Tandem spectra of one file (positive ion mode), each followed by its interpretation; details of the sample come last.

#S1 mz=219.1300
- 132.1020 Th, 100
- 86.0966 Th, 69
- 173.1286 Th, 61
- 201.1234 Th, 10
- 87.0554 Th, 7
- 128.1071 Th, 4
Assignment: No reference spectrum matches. No confident formula. Observed at 1.7 min.

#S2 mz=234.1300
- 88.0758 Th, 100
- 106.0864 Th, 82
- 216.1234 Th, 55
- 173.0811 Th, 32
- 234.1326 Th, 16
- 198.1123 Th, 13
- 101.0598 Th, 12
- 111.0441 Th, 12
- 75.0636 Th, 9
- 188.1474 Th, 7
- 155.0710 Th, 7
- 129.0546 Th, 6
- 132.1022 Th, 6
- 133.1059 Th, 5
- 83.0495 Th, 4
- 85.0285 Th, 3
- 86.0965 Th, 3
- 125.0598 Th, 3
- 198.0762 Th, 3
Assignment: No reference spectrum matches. No confident formula. Fragments with one fitting formula: 106.0864 C4H12NO2+. Observed at 1.7 min.

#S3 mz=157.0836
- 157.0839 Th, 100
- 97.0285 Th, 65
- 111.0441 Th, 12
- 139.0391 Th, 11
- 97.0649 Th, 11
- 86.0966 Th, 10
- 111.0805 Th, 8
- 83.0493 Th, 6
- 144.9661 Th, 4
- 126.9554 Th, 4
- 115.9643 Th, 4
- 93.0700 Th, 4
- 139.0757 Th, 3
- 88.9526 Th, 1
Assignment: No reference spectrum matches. No confident formula. Fragments with one fitting formula: 111.0441 C6H7O2+, 97.0285 C5H5O2+, 83.0493 C5H7O+. Observed at 1.8 min.

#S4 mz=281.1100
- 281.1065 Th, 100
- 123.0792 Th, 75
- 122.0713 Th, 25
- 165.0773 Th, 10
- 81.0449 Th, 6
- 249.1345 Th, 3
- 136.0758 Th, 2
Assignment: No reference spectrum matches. No confident formula. Fragments with one fitting formula: 81.0449 C4H5N2+. Observed at 1.9 min.

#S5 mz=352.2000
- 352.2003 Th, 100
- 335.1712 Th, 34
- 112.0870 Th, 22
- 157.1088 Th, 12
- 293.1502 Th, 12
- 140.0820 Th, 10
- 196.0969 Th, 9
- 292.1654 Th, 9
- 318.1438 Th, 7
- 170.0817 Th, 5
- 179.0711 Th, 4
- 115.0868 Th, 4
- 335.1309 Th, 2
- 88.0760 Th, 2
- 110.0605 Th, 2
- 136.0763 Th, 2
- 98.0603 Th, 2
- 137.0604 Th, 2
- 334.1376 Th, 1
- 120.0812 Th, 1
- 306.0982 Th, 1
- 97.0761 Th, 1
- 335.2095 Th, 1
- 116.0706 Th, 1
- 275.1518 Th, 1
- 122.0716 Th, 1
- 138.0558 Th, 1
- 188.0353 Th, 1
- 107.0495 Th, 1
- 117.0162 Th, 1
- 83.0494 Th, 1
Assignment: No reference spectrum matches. No confident formula. Fragments with one fitting formula: 157.1088 C6H13N4O+, 140.0820 C6H10N3O+, 115.0868 C5H11N2O+, 112.0870 C5H10N3+, 88.0760 C4H10NO+. Observed at 1.9 min.

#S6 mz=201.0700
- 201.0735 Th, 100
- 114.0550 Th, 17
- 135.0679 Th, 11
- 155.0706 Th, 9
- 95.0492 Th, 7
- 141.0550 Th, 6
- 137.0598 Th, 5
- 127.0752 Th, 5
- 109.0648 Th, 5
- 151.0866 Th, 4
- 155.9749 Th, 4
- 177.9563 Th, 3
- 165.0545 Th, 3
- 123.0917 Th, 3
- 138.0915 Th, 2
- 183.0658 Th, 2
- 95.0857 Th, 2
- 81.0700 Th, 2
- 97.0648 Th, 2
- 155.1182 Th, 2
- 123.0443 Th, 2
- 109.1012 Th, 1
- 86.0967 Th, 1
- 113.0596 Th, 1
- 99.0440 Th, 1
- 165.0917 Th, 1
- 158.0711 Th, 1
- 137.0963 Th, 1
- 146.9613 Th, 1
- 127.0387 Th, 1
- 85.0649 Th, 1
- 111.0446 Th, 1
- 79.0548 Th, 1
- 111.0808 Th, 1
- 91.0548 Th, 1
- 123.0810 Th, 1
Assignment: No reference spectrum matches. No confident formula. Fragments with one fitting formula: 151.0866 C8H11N2O+, 127.0752 C7H11O2+, 114.0550 C5H8NO2+, 109.0648 C7H9O+, 95.0492 C6H7O+. Observed at 1.9 min.

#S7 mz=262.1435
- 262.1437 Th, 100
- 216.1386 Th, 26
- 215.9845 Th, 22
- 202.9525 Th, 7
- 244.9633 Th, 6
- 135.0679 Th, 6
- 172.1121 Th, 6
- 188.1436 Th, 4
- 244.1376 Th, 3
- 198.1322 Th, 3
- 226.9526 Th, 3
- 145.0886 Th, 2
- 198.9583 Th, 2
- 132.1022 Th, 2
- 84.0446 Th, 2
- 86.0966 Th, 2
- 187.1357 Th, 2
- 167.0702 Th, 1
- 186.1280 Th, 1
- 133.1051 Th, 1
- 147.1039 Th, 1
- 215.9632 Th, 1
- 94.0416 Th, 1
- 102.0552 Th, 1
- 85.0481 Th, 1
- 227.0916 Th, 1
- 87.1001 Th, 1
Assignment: Peaks explained: 216.1386 C14H18NO+, 188.1436 C13H18N+, 172.1121 C12H14N+. [M+H]+ of C15H19NO3; best candidate, uncertain: Ximoprofen, CC(C(=O)O)c1ccc(C2CCCC(=NO)C2)cc1. Observed at 1.9 min.

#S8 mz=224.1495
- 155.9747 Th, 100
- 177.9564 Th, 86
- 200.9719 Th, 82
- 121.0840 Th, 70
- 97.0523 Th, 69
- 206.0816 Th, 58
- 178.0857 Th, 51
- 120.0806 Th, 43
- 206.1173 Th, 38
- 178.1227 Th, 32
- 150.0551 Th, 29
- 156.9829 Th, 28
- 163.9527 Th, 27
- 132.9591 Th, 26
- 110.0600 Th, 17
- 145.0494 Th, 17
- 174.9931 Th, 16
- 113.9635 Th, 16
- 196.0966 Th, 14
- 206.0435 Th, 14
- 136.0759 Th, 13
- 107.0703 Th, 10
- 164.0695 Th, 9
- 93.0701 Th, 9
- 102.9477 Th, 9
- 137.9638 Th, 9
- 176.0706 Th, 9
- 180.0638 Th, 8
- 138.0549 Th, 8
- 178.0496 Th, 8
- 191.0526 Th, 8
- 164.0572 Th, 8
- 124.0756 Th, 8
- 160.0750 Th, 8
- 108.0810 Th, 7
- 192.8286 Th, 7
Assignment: Best ion formula, uncertain: C9H22NO5+. This ion alone may not settle the call. Observed at 1.9 min.

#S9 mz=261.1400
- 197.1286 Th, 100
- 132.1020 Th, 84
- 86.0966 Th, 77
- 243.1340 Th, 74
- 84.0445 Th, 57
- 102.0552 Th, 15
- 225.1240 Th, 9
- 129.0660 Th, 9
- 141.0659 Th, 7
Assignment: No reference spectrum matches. No confident formula. Fragments with one fitting formula: 132.1020 C6H14NO2+, 129.0660 C5H9N2O2+, 102.0552 C4H8NO2+, 86.0966 C5H12N+, 84.0445 C4H6NO+. Possible markers: 86.0966 (leucine or isoleucine immonium), 84.0445 (glutamate or glutamine fragment). Observed at 2.0 min.

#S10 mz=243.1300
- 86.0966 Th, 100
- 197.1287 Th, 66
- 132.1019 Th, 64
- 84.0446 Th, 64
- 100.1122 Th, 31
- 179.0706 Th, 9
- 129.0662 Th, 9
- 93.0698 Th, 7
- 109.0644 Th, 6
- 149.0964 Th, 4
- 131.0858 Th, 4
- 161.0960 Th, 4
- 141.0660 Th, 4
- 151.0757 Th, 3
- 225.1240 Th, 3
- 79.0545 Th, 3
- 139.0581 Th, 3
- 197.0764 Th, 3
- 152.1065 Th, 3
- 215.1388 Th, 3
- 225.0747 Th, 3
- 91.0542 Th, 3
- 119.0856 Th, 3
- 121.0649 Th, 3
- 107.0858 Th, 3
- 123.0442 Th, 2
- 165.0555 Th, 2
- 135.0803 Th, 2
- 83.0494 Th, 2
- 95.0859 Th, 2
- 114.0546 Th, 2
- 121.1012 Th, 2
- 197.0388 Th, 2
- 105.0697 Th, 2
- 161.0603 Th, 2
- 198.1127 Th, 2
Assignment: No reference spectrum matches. No confident formula. Fragments with one fitting formula: 132.1019 C6H14NO2+, 100.1122 C6H14N+, 86.0966 C5H12N+. Possible markers: 86.0966 (leucine or isoleucine immonium). Observed at 2.0 min.

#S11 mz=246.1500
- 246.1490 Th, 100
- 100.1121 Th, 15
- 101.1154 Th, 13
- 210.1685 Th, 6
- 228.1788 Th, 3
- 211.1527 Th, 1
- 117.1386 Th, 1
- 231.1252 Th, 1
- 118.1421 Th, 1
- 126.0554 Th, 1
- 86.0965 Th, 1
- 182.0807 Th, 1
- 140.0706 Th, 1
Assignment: Fragments: 126.0554 C6H8NO2+, 100.1121 C6H14N+, 86.0965 C5H12N+. Likely formula C15H19NO2 ([M+H]+, ion C15H20NO2+). Observed at 2.0 min.

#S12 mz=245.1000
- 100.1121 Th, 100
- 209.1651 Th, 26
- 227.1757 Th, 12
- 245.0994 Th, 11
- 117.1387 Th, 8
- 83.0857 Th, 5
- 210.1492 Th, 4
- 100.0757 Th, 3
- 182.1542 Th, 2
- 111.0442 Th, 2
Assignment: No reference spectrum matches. No confident formula. Observed at 2.1 min.

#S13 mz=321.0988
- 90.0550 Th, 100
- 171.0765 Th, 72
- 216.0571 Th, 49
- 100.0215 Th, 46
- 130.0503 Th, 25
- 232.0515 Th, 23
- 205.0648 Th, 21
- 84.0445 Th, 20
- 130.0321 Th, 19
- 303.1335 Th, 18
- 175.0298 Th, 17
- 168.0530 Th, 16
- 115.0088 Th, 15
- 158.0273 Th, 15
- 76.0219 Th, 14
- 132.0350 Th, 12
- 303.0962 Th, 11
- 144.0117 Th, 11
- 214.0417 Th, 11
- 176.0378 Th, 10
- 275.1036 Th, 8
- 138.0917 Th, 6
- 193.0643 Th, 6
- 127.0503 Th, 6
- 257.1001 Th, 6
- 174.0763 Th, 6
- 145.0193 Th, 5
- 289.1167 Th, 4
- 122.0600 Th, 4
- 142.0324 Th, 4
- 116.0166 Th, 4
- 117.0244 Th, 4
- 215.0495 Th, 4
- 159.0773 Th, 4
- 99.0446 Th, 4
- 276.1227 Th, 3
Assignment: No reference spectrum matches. No confident formula. Fragments with one fitting formula: 138.0917 C8H12NO+, 130.0503 C5H8NO3+, 127.0503 C5H7N2O2+, 90.0550 C3H8NO2+, 84.0445 C4H6NO+. Possible markers: 84.0445 (glutamate or glutamine fragment). Observed at 2.1 min.

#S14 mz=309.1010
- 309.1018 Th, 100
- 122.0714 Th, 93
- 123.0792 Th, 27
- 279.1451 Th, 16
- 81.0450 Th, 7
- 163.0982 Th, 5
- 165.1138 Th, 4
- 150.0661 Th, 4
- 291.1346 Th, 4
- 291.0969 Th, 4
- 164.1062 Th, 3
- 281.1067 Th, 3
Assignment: Fragment formulas: 165.1138 C8H13N4+, 163.0982 C8H11N4+, 122.0714 C6H8N3+, 81.0450 C4H5N2+. [M+H]+ of C13H16N4O3S; best candidate, uncertain: cycotiamine, CC(=C1CCOC(=O)S1)N(C=O)Cc1cnc(C)nc1N. Confidence 0.53. Observed at 2.1 min.
Ranked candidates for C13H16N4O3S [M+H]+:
cycotiamine, CC(=C1CCOC(=O)S1)N(C=O)Cc1cnc(C)nc1N: 53%
none of these: 47%

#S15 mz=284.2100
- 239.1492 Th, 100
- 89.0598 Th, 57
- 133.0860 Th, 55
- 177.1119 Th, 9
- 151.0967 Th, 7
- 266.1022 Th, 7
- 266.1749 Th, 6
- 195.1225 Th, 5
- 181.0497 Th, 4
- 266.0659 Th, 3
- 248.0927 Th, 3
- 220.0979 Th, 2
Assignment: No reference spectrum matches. No confident formula. Observed at 2.2 min.

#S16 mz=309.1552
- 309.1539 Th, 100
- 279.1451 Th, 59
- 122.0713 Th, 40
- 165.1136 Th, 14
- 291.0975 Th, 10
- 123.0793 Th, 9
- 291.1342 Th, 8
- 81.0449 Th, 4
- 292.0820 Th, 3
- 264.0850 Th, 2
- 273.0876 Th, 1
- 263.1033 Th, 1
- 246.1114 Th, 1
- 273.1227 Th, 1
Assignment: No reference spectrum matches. Candidate ion formulas, none certain: C14H21N4O4+, score 0.10. Neutral losses: CH2O to 279.1451. Fragments with one fitting formula: 165.1136 C8H13N4+, 122.0713 C6H8N3+, 81.0449 C4H5N2+. Observed at 2.2 min.

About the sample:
Organism: Pseudo-nitzschia hasleana
Mass spectrometer: Q-Exactive
Preparation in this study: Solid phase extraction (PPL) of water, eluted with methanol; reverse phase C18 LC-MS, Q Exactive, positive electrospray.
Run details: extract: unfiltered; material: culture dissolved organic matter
Study: Pseudonitzschia Metabolomes
MassIVE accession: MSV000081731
